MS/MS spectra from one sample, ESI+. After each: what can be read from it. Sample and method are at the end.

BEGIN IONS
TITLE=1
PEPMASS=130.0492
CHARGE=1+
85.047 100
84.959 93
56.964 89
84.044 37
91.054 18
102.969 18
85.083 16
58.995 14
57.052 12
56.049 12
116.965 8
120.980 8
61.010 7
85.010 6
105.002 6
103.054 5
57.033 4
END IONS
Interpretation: Losses from the precursor: CH2O2 to 84.044, C2H2O3 to 56.049. The ion is C5H8NO3+. A better scan would help confirm this. Some main peaks are unassigned, so the spectrum may be mixed. Observed at 1.8 min.

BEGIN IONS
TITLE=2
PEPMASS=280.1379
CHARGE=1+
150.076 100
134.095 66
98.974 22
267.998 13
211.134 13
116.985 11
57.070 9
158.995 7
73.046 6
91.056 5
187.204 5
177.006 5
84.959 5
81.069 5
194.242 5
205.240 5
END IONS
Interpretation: The ion is C11H22NO7+. A better scan would help confirm this. Observed at 1.8 min.

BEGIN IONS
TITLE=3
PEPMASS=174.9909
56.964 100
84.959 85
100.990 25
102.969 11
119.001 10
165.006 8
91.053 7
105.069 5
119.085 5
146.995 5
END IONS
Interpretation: Reads as calcium adduct ion (CaC4H7O5+). Estimated probability 0.93. Observed at 1.8 min.

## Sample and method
Organism or sample type: Homo sapiens
Instrument: Orbitrap Fusion Lumos
Extract: cold ethanol protein precipitation
Material: plasma (NIST RM 8231 suite)
Method: C18 HSS T3, positive mode
Group: suite 2 material B
Data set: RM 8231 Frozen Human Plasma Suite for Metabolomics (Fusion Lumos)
